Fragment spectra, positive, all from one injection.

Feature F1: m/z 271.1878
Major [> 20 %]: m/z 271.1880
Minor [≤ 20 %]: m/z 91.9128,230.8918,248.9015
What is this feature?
Likely inorganic or metal-containing ion. A better scan would help confirm this. Eluted at 4.6 min.

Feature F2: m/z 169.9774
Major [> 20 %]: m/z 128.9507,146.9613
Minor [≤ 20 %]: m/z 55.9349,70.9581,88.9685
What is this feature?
Likely inorganic or metal-containing ion. Eluted at 4.5 min.

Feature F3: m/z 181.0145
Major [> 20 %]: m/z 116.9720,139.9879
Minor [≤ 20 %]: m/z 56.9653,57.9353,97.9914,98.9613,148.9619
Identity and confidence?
Likely inorganic or metal-containing ion. Eluted at 4.6 min.

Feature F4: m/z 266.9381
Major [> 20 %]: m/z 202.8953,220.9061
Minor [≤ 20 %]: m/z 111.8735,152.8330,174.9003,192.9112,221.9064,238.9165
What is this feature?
Likely inorganic or metal-containing ion. Eluted at 4.4 min.

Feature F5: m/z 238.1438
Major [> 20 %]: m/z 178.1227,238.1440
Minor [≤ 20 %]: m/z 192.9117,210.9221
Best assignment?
Likely formula C13H19NO3 ([M+H]+, ion C13H20NO3+). Eluted at 4.6 min.

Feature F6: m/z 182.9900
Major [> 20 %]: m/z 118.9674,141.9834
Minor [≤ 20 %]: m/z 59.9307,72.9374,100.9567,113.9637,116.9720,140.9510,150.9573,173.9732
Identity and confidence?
Likely inorganic or metal-containing ion. Eluted at 4.6 min.

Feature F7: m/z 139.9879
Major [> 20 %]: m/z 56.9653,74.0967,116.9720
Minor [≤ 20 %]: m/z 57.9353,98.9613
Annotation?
Likely inorganic or metal-containing ion. Eluted at 4.4 min.

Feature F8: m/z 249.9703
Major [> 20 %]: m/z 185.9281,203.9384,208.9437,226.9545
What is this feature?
Likely inorganic or metal-containing ion. Eluted at 4.6 min.

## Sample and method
Sample origin: Mus musculus
Acquired on: Q Exactive
Sample: sex: female; method: C18 reverse phase, positive ESI, Q Exactive; extract: methanol-water (1:1)
Study: ABX 3D Mouse Plates 17-21
